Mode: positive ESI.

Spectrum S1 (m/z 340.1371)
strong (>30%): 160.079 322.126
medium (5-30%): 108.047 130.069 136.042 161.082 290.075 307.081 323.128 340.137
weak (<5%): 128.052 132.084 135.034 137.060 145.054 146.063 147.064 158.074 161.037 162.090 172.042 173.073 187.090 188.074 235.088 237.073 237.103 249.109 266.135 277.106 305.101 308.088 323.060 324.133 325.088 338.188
Precursor loses H2O to 322.126. Tentative formulas, best first: C20H22NO2S+ 0.44. Eluted at 4.2 min.

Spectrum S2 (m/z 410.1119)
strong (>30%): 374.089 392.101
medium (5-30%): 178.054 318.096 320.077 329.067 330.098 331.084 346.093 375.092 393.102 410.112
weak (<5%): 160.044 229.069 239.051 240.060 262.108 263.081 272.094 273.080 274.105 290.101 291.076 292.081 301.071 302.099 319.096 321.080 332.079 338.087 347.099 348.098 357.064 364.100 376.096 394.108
Precursor loses H2O to 392.101, 2 H2O to 374.089, CH2O2 + H2O to 346.093. Tentative formulas, best first: C22H15F3N3O2+ 0.32. Eluted at 4.3 min.

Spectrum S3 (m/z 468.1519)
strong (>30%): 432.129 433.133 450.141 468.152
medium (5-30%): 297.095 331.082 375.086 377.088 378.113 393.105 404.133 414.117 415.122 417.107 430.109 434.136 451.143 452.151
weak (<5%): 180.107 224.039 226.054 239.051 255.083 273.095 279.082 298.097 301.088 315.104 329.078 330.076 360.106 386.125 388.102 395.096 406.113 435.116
Precursor loses H2O to 450.141, 2 H2O to 432.129, 3 H2O to 414.117. Tentative formulas, best first: C21H26NO11+ 0.84. The first would be C21H25NO11 as [M+H]+. Under C21H26NO11+: main product ions: 450.141 C21H24NO10+, 432.129 C21H22NO9+, 414.117 C21H20NO8+, 404.133 C20H22NO8+, 395.096 C18H19O10+, 377.088 C18H17O9+, 331.082 C17H15O7+, 315.104 C14H19O8+, 301.088 C13H17O8+, 297.095 C14H17O7+, 224.039 C6H10NO8+. Eluted at 4.5 min.

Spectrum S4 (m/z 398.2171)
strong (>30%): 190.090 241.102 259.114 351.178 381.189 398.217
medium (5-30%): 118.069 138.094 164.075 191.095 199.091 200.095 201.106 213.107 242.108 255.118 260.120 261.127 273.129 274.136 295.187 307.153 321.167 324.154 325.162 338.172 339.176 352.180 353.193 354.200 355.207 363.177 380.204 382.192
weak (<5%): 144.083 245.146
Precursor loses NH3 to 381.189, H2O + NH3 to 363.177, CH3NO to 353.193, C3H9NO2 to 307.153. Eluted at 4.5 min.

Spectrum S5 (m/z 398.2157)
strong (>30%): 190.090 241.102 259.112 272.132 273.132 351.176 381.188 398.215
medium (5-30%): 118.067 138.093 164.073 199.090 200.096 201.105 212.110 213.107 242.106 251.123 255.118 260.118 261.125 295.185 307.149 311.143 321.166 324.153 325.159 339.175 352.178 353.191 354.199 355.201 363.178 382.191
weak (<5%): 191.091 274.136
Precursor loses NH3 to 381.188, H2O + NH3 to 363.178, CH3NO to 353.191, C3H9NO2 to 307.149. Eluted at 4.5 min.

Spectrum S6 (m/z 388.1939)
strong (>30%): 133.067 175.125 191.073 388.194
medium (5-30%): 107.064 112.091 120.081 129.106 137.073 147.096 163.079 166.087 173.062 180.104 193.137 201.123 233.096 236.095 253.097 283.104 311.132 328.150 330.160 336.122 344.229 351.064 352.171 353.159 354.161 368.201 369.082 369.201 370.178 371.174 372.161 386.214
Precursor loses 2 H2O to 352.171. Fragments with one fitting formula: 120.081 C8H10N+. Eluted at 4.5 min.

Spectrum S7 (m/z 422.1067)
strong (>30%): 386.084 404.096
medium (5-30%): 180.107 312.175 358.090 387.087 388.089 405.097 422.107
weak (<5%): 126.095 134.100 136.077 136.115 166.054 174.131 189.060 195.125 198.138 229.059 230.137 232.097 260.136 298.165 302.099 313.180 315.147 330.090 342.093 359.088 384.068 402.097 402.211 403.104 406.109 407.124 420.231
Precursor loses H2O to 404.096, 2 H2O to 386.084. Eluted at 4.5 min.

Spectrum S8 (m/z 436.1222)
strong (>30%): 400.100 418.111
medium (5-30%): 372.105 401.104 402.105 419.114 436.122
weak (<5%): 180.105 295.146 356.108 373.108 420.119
Precursor loses H2O to 418.111, 2 H2O to 400.100. Tentative formulas, best first: C18H23NNaO10+ 0.70; C24H22NO5S+ 0.23. The first would be C18H23NO10 as [M+Na]+. Under C18H23NNaO10+: peaks explained: 418.111 C18H21NNaO9+, 372.105 C17H19NNaO7+. Eluted at 4.6 min.

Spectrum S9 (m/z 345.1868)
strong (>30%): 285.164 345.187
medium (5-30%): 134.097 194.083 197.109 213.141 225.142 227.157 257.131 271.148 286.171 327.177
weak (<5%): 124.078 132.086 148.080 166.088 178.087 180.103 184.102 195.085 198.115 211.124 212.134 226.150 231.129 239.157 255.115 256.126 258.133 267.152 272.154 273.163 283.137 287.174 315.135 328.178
Precursor loses H2O to 327.177, C2H4O2 to 285.164. Eluted at 4.6 min.

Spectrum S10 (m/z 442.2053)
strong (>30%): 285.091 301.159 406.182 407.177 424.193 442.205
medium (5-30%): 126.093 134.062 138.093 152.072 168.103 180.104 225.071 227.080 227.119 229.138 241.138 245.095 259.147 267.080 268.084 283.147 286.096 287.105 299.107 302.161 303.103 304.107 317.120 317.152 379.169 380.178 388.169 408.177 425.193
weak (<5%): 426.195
Precursor loses H2O to 424.193, 2 H2O to 406.182. Eluted at 4.6 min.

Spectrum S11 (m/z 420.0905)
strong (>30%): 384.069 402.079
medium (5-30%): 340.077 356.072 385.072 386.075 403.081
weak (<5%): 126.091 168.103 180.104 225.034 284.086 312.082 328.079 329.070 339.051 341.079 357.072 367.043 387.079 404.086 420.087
Precursor loses H2O to 402.079, 2 H2O to 384.069. Eluted at 4.7 min.

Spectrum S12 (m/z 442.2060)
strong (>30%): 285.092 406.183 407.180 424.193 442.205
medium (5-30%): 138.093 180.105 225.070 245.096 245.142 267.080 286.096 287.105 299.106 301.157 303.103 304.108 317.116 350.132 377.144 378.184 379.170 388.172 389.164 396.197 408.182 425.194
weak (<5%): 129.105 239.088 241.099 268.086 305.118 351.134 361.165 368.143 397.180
Precursor loses H2O to 424.193, 2 H2O to 406.183. Eluted at 4.7 min.

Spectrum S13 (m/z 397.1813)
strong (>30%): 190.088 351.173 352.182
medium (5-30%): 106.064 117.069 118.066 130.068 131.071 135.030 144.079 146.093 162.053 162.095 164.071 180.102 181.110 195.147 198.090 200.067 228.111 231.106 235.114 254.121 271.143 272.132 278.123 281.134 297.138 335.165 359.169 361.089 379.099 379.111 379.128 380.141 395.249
Precursor loses CH2O2 to 351.173. Tentative formulas, best first: C19H29N2O5S+ 0.13. Eluted at 4.8 min.

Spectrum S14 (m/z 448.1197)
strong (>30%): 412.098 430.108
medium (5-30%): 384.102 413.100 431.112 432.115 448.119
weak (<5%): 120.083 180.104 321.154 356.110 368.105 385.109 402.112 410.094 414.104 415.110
Precursor loses H2O to 430.108, 2 H2O to 412.098, CH2O2 + H2O to 384.102. Tentative formulas, best first: C22H20F2NO7+ 0.26. Eluted at 4.9 min.

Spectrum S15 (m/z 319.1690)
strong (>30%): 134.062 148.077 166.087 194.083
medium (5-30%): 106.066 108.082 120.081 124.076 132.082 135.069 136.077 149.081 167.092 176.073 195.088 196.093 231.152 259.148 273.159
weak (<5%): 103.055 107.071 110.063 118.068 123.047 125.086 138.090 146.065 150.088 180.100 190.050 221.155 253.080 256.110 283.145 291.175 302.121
Ion C17H23N2O4+, likely [M+H]+ of C17H22N2O4; structure open. Eluted at 4.9 min.

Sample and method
Source: Homo sapiens
Mass spectrometer: maXis
Study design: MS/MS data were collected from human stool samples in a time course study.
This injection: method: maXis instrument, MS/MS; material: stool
Study: Human Stool Study from Human Stool
